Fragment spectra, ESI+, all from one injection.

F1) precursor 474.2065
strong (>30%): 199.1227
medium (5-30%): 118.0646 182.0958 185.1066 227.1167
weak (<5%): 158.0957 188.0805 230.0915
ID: By mass alone: 118.0646 C8H8N+. Ranked ion formulas (unconfirmed): C20H32N3O10+ 0.14. Eluted at 340 s.

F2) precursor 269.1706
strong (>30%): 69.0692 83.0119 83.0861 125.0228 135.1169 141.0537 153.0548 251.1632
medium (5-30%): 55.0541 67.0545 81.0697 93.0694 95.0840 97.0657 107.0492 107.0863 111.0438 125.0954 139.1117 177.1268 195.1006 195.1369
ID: Ion formula probably C13H26NaO4+. This spectrum alone may not be enough to confirm it. Eluted at 344 s.
Fragment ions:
- m/z 195.1369 C12H19O2+ (loss of CH7NaO2)
- m/z 177.1268 C12H17O+ (loss of CH9NaO3)
- m/z 139.1117 C9H15O+ (loss of C4H11NaO3)
- m/z 135.1169 C10H15+ (loss of C3H11NaO4)
- m/z 125.0954 C8H13O+ (loss of C5H13NaO3)
- m/z 111.0438 C6H7O2+ (loss of C7H19NaO2)
- m/z 107.0863 C8H11+ (loss of C5H15NaO4)
- m/z 107.0492 C7H7O+ (loss of C6H19NaO3)
- m/z 97.0657 C6H9O+ (loss of C7H17NaO3)
- m/z 93.0694 C7H9+ (loss of C6H17NaO4)
- m/z 83.0861 C6H11+ (loss of C7H15NaO4)
- m/z 83.0119 C4H3O2+ (loss of C9H23NaO2)
- m/z 81.0697 C6H9+ (loss of C7H17NaO4)
- m/z 69.0692 C5H9+
- m/z 67.0545 C5H7+
- m/z 55.0541 C4H7+

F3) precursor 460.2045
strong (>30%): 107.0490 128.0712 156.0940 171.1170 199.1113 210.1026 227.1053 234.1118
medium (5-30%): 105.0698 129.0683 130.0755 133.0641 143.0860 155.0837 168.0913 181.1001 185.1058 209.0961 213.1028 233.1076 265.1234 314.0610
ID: By mass alone: 171.1170 C13H15+, 143.0860 C11H11+, 128.0712 C6H10NO2+, 105.0698 C8H9+. Eluted at 350 s.

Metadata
Species: Penicillium atrosanguineum
Mass spectrometer: 6545 Q-TOF LC/MS
Preparation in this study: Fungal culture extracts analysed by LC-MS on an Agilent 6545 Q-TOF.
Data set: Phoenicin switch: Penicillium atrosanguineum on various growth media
Keywords: Penicillium, atrosanguineum, carbon-sources
MassIVE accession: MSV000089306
